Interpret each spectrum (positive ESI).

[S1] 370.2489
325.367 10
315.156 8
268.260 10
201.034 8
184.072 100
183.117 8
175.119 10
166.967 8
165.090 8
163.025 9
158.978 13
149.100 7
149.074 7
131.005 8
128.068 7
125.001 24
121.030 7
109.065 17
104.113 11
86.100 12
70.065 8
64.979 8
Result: Low-mass fragments fit 109.065 C7H9O+, 70.065 C4H8N+. Formula: undetermined. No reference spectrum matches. Elutes at 6.0 min.

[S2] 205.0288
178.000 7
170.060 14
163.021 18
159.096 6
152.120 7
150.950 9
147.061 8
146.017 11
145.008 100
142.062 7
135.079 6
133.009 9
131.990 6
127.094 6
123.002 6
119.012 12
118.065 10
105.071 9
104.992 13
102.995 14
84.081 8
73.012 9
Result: Precursor loses C2H4O2 to 145.008. Formula: undetermined. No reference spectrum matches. Elutes at 2.4 min.

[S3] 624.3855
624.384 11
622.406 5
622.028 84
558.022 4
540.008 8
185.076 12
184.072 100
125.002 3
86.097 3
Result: A weak lead: PC 22:1;O2, C30H58NO10P, [M+H]+. (p = 0.71). Elutes at 7.5 min.

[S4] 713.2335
370.116 4
369.113 23
368.110 100
351.103 4
350.099 10 C18H17NNaO5+
Result: Best ion formula, uncertain: C36H38N2NaO12+. (p = 0.50). Elutes at 3.8 min.

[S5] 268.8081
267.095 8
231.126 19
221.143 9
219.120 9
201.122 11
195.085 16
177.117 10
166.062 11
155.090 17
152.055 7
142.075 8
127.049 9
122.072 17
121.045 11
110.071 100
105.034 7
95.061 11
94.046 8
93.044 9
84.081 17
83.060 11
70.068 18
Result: Formula: undetermined. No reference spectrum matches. Elutes at 2.4 min.

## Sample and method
Mass spectrometer: impact
Preparation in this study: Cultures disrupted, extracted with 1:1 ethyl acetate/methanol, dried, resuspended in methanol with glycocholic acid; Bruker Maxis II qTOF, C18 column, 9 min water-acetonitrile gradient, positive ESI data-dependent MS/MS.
Sample metadata: setting: static 24-well plate, 37 C; medium: Soothill artificial sputum medium; time: 72 h; run type: medium control
Project: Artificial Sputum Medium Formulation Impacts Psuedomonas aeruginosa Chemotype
